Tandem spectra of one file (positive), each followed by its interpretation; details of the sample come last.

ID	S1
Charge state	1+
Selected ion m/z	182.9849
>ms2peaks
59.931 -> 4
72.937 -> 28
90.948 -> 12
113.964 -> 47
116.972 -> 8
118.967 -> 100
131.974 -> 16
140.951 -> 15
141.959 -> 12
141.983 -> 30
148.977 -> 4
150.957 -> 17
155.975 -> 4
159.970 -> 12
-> Reads as inorganic or metal-containing ion. Estimated probability 0.80. Elutes at 332 s.

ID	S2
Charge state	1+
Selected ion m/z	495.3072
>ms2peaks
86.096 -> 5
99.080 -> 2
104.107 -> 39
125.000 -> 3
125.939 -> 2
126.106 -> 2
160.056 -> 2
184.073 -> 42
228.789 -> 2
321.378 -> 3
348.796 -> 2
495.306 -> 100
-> Fragments with one fitting formula: 104.107 C5H14NO+, 99.080 C6H11O+, 86.096 C5H12N+. Commonly read as 104.107 (choline), though other structures fit. No confident formula. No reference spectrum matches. Elutes at 349 s.

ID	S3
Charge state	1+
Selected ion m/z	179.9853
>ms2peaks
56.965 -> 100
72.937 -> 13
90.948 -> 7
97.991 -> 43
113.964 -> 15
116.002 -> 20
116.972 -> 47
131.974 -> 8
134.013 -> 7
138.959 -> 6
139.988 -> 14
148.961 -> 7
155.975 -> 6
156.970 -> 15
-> Reads as inorganic or metal-containing ion. Estimated probability 0.80. Elutes at 334 s.

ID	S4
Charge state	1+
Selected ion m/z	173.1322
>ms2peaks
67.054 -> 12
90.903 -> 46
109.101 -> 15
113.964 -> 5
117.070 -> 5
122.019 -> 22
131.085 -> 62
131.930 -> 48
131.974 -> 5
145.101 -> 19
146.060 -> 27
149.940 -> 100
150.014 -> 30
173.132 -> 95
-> Tentative composition C13H17+. Much of the strong signal is not assigned to this ion. Elutes at 337 s.

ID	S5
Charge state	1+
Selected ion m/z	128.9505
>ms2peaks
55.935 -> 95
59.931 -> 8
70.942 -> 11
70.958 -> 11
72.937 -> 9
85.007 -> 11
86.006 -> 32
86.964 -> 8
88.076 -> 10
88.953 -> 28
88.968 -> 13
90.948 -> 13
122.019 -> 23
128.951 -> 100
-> Reads as inorganic or metal-containing ion. Estimated probability 0.80. Elutes at 316 s.

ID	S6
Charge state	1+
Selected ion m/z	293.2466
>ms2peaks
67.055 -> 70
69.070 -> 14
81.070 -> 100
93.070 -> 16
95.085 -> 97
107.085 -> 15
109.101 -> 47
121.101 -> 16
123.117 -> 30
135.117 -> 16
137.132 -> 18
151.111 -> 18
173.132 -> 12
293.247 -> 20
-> Tentatively the lipid FA 18:3 methyl ester (C19H32O2, [M+H]+). Estimated probability 0.84. Elutes at 324 s.
Fragment ions: 67.055 C5H7+; 69.070 C5H9+; 81.070 C6H9+; 93.070 C7H9+; 95.085 C7H11+; 107.085 C8H11+; 109.101 C8H13+; 121.101 C9H13+; 123.117 C9H15+; 135.117 C10H15+; 137.132 C10H17+; 151.111 C10H15O+; 293.247 C19H33O2+ precursor

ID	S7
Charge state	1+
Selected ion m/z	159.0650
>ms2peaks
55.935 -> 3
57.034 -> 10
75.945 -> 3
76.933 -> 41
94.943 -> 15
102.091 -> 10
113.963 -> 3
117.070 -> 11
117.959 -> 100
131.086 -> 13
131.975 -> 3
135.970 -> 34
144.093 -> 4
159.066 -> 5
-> Reads as inorganic or metal-containing ion. This scan alone may not settle the call. Estimated probability 0.78. Elutes at 351 s.

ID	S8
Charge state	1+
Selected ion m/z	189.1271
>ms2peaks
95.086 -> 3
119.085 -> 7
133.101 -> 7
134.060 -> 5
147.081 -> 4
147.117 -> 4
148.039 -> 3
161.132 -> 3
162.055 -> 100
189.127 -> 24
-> The ion is C13H17O+. Much of the strong signal is not assigned to this ion. Elutes at 336 s.

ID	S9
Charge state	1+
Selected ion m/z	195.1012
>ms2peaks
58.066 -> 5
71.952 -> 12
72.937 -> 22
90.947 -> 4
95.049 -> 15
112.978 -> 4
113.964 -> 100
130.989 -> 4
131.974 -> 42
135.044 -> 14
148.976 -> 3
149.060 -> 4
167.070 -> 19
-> Likely formula C11H14O3 ([M+H]+, ion C11H15O3+). Much of the strong signal is not assigned to this ion. Elutes at 335 s.

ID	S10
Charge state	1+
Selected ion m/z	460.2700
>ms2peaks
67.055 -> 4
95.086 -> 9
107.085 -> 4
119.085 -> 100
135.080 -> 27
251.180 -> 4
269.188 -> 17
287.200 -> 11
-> Tentative composition C27H34N5O2+. This scan alone may not settle the call. Estimated probability 0.86. Elutes at 321 s.
Fragment ions: 67.055 C5H7+; 95.086 C7H11+; 107.085 C8H11+; 119.085 C9H11+; 135.080 C9H11O+; 251.180 C19H23+; 269.188 C17H23N3+•; 287.200 C19H27O2+

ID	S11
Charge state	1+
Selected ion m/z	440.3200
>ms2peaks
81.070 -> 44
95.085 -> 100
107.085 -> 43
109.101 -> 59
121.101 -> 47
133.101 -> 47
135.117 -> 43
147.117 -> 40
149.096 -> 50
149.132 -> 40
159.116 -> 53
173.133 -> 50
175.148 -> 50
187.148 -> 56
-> Fragments with one fitting formula: 173.133 C13H17+, 159.116 C12H15+, 149.132 C11H17+, 149.096 C10H13O+, 147.117 C11H15+, 135.117 C10H15+, 133.101 C10H13+, 121.101 C9H13+, 109.101 C8H13+, 107.085 C8H11+, 95.085 C7H11+, 81.070 C6H9+. Candidate ion formulas, none certain: C25H46NO3S+ (score 0.29, explains 100%); C21H46NO8+ (score 0.19, explains 100%). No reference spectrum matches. Elutes at 324 s.

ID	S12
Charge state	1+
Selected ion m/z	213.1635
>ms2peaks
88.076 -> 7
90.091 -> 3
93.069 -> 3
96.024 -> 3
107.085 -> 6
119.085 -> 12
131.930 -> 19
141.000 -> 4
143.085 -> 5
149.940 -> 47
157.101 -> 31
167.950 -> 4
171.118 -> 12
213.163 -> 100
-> The ion is C16H21+. Possibly formed in the source. Elutes at 349 s.

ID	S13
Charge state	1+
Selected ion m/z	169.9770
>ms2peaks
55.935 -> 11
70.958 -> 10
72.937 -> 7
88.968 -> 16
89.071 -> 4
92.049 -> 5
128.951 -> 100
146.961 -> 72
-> Reads as inorganic or metal-containing ion. Estimated probability 0.80. Elutes at 325 s.

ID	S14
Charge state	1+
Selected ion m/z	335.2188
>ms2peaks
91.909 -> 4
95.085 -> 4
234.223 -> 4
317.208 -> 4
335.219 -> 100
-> Tentative composition C18H32NaO4+. Estimated probability 0.88. Elutes at 319 s.
Fragment ions: 95.085 C7H11+; 317.208 C18H30NaO3+ (H2O lost); 335.219 C18H32NaO4+ precursor
Chance of each structure for C18H32O4 [M+Na]+: CCCCCC1OC1CC1OC1CCCCCCCC(=O)O 10%; other 90%

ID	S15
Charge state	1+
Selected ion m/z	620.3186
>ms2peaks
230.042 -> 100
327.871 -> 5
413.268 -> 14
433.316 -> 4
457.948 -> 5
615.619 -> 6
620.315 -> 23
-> Tentative composition C29H51NO11P+. This ion alone may not settle the call. Estimated probability 0.79. Elutes at 335 s.
Fragment ions: 230.042 C5H13NO7P+; 413.268 C26H37O4+; 433.316 C23H45O7+; 620.315 C29H51NO11P+ precursor

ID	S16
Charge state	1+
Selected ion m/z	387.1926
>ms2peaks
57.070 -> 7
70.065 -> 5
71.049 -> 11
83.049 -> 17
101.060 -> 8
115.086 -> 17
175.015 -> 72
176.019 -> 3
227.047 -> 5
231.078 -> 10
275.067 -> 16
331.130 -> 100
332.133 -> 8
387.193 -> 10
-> Tentative composition C21H27N2O5+. Estimated probability 0.75. Elutes at 329 s.
Fragment ions: 57.070 C4H9+; 70.065 C4H8N+; 71.049 C4H7O+; 83.049 C5H7O+; 101.060 C5H9O2+; 115.086 C5H11N2O+; 275.067 C13H11N2O5+; 331.130 C17H19N2O5+ (C4H8 lost); 387.193 C21H27N2O5+ precursor

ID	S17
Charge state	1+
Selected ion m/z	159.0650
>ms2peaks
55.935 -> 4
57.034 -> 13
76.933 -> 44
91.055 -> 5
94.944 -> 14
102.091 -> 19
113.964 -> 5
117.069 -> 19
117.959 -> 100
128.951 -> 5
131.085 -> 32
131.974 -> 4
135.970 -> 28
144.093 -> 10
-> Reads as inorganic or metal-containing ion. This scan alone may not settle the call. Estimated probability 0.78. Elutes at 318 s.

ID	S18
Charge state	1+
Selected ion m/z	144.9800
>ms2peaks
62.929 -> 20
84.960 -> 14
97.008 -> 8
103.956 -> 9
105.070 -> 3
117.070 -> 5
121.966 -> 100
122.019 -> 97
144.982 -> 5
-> Reads as inorganic or metal-containing ion. Estimated probability 0.80. Elutes at 339 s.

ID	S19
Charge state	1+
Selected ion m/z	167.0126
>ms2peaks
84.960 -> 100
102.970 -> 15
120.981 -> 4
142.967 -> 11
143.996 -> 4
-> Reads as inorganic or metal-containing ion. Estimated probability 0.80. Elutes at 351 s.

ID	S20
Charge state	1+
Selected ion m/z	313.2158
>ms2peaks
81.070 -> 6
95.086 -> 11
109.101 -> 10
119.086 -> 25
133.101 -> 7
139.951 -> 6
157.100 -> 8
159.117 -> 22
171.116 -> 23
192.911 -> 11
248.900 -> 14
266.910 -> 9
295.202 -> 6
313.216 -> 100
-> The ion is C21H29O2+. This scan alone may not settle the call. Estimated probability 0.96. Elutes at 349 s.
Fragment ions: 81.070 C6H9+; 95.086 C7H11+; 109.101 C8H13+; 119.086 C9H11+; 133.101 C10H13+; 157.100 C12H13+; 159.117 C12H15+; 171.116 C13H15+; 313.216 C21H29O2+ precursor

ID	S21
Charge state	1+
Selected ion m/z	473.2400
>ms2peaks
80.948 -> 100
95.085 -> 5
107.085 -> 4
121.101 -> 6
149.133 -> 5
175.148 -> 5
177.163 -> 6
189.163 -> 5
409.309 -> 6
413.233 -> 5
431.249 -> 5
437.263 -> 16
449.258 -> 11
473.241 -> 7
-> Losses from the precursor: HCl to 437.263. Fragments with one fitting formula: 121.101 C9H13+, 95.085 C7H11+. No confident formula. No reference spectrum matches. Elutes at 347 s.

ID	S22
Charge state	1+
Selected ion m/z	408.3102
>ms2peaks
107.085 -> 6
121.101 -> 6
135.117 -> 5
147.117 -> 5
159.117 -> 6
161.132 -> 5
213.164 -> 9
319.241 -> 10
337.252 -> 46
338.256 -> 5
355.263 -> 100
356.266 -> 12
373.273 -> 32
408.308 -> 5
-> [M+NH4]+ of C24H38O4; a weak lead is 7alpha-hydroxy-3-oxo-5beta-cholan-24-oate, CC(CCC(=O)O)C1CCC2C3C(O)CC4CC(=O)CCC4(C)C3CCC12C or something close to it. Likely class: Steroids and steroid derivatives. Estimated probability 0.68. Elutes at 348 s.
Fragment ions: 107.085 C8H11+; 121.101 C9H13+; 135.117 C10H15+; 147.117 C11H15+; 159.117 C12H15+; 161.132 C12H17+; 213.164 C16H21+; 319.241 C24H31+ (H11NO4 lost); 337.252 C24H33O+ (H9NO3 lost); 355.263 C24H35O2+ (2 H2O + NH3 lost); 373.273 C24H37O3+ (H2O + NH3 lost); 408.308 C24H42NO4+ precursor
Chance of each structure for C24H38O4 [M+NH4]+: Apocholic acid, CC(CCC(=O)O)C1CCC2=C3CCC4CC(O)CCC4(C)C3CC(O)C21C 30%; 7alpha-hydroxy-3-oxo-5beta-cholan-24-oate, CC(CCC(=O)O)C1CCC2C3C(O)CC4CC(=O)CCC4(C)C3CCC12C 12%; other 58%

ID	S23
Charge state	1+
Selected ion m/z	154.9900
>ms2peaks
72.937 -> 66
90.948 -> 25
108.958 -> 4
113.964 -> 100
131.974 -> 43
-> Reads as inorganic or metal-containing ion. Estimated probability 0.80. Elutes at 321 s.

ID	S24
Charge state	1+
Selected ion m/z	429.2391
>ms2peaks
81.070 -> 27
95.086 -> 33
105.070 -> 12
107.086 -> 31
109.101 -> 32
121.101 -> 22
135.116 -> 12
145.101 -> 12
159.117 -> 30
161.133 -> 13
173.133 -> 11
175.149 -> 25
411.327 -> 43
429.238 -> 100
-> Fragments with one fitting formula: 173.133 C13H17+, 161.133 C12H17+, 159.117 C12H15+, 145.101 C11H13+, 135.116 C10H15+, 121.101 C9H13+, 109.101 C8H13+, 107.086 C8H11+, 105.070 C8H9+, 95.086 C7H11+, 81.070 C6H9+. No confident formula. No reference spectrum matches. Elutes at 327 s.

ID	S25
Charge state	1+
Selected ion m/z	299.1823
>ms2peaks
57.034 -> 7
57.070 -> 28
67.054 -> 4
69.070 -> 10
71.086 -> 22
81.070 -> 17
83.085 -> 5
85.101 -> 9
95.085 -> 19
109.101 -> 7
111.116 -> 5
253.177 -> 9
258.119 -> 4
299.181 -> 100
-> Tentative composition C14H28NaO5+. This ion alone may not settle the call. Estimated probability 0.89. Elutes at 341 s.
Fragment ions: 57.034 C3H5O+; 57.070 C4H9+; 67.054 C5H7+; 69.070 C5H9+; 71.086 C5H11+; 81.070 C6H9+; 83.085 C6H11+; 85.101 C6H13+; 95.085 C7H11+; 109.101 C8H13+; 111.116 C8H15+; 253.177 C13H26NaO3+ (CH2O2 lost); 299.181 C14H28NaO5+ precursor

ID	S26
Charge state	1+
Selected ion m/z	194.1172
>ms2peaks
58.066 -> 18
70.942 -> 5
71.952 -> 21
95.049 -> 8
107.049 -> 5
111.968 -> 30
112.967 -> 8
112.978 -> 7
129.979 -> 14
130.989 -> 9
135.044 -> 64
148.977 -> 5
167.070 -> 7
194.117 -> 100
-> Likely formula C11H16NO2 ([M]+, ion C11H16NO2+). Elutes at 336 s.

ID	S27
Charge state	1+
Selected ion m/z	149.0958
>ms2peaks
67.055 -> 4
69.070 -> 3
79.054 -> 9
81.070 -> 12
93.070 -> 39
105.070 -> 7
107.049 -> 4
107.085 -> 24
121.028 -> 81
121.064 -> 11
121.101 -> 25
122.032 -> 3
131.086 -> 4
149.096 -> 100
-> The ion is C10H13O+. Estimated probability 1.00. Elutes at 334 s.
Fragment ions: 67.055 C5H7+ (C5H6O lost); 69.070 C5H9+ (C5H4O lost); 79.054 C6H7+ (C4H6O lost); 81.070 C6H9+ (C4H4O lost); 93.070 C7H9+ (C3H4O lost); 105.070 C8H9+ (C2H4O lost); 107.049 C7H7O+ (C3H6 lost); 107.085 C8H11+ (C2H2O lost); 121.064 C8H9O+ (C2H4 lost); 121.101 C9H13+ (CO lost); 131.086 C10H11+ (H2O lost); 149.096 C10H13O+ precursor
Chance of each structure for C10H14O2 [M+H-H2O]+: Perillic acid, C=C(C)C1CC=C(C(=O)O)CC1 28%; other 72%

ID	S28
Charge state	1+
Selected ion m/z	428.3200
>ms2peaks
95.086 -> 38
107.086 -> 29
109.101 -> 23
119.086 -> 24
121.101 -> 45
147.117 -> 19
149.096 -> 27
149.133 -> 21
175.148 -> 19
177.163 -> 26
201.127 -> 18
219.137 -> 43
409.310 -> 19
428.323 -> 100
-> Candidate ion formulas, none certain: C24H46NO3S+ (score 0.75, explains 95%). The first would be C24H45NO3S as [M+H]+. Under C24H46NO3S+: peaks explained: 219.137 C14H19O2+, 201.127 C14H17O+, 177.163 C13H21+, 175.148 C13H19+, 149.133 C11H17+, 149.096 C10H13O+, 147.117 C11H15+, 121.101 C9H13+, 119.086 C9H11+, 109.101 C8H13+, 107.086 C8H11+, 95.086 C7H11+. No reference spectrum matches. Elutes at 348 s.

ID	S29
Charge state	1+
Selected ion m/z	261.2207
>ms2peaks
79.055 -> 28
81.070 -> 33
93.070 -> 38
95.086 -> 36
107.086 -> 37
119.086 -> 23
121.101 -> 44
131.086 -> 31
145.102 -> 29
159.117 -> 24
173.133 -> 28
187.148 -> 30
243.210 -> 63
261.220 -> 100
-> Tentatively the lipid FA 18:3 (C18H30O2, [M+H-H2O]+). Estimated probability 0.53. Elutes at 325 s.
Fragment ions: 79.055 C6H7+; 81.070 C6H9+; 93.070 C7H9+; 95.086 C7H11+; 107.086 C8H11+; 119.086 C9H11+; 121.101 C9H13+; 131.086 C10H11+; 145.102 C11H13+; 159.117 C12H15+; 173.133 C13H17+ (C5H12O lost); 187.148 C14H19+ (C4H10O lost); 243.210 C18H27+ (H2O lost); 261.220 C18H29O+ precursor

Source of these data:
Organism: Mus musculus
Instrument: Q Exactive
Extract: methanol-water (1:1)
Treatment: MV
Material: stool
Sleep: sleep deprivation
Time: post stress
Latitude and longitude as deposited: 42.06 N, 87.67 W
Strain: C57BL/6N
Method: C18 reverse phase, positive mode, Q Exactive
Study: ONR Primary - Stool
